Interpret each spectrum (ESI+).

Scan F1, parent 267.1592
81.0707 ... 24 (C6H9+)
93.0705 ... 19 (C7H9+)
95.0862 ... 63 (C7H11+)
97.0654 ... 48 (C6H9O+)
98.9848 ... 60
109.1017 ... 39 (C8H13+)
119.0860 ... 19 (C9H11+)
121.1017 ... 24 (C9H13+)
123.0808 ... 31 (C8H11O+)
133.1014 ... 20 (C10H13+)
137.0965 ... 21 (C9H13O+)
147.1170 ... 18 (C11H15+)
155.1069 ... 32 (C9H15O2+)
179.0944 ... 100
180.0979 ... 100
203.1434 ... 20 (C14H19O+ loss of CH2O2 + H2O)
231.1383 ... 33 (C15H19O2+ loss of 2 H2O)
249.1490 ... 31 (C15H21O3+ loss of H2O)
Interpretation: The ion is C15H23O4+. tR 13.8 min.

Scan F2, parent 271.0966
69.0707 ... 19 (C5H9+)
81.0707 ... 21 (C6H9+)
83.0862 ... 21
95.0862 ... 34
97.0654 ... 19 (C6H9O+)
107.0860 ... 20 (C8H11+)
109.1016 ... 32
119.0860 ... 20 (C9H11+)
121.1017 ... 22
123.0809 ... 26 (C8H11O+)
135.0444 ... 18 (C8H7O2+)
137.0601 ... 91 (C8H9O2+)
137.0964 ... 18
149.1328 ... 23
163.0393 ... 100 (C9H7O3+)
169.0863 ... 22
195.1385 ... 22
271.0973 ... 53 (C16H15O4+ (precursor))
Interpretation: [M+H]+ of C16H14O4; a weak lead is sativanone, COc1ccc(C2COc3cc(O)ccc3C2=O)cc1 or something close to it. tR 13.8 min.
Chance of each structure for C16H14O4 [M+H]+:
- sativanone, COc1ccc(C2COc3cc(O)ccc3C2=O)cc1: 0.25
- something else: 0.75

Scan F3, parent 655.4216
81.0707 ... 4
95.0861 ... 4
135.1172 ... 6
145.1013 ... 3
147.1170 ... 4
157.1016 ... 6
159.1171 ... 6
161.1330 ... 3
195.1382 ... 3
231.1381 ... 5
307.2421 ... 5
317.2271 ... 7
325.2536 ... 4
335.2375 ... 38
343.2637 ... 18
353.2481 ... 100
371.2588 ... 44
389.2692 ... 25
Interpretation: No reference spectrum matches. Candidate ion formulas, none certain: C39H59O8+, score 0.51. Top candidate: [M+H]+ of C39H58O8. Under C39H59O8+: assigned ions: 389.2692 C24H37O4+, 371.2588 C24H35O3+, 353.2481 C24H33O2+, 343.2637 C23H35O2+, 335.2375 C24H31O+, 317.2271 C24H29+, 307.2421 C23H31+, 231.1381 C15H19O2+, 159.1171 C12H15+, 157.1016 C12H13+, 135.1172 C10H15+, 95.0861 C7H11+. tR 13.8 min.

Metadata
Organism or sample type: Mus musculus
Acquired on: Q-Exactive
Study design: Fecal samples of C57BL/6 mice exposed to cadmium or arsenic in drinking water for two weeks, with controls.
Time: 2 weeks exposure
Method: nanoLC Q-Exactive positive DDA
Strain: C57BL/6
Medium: drinking water
Material: feces
Title: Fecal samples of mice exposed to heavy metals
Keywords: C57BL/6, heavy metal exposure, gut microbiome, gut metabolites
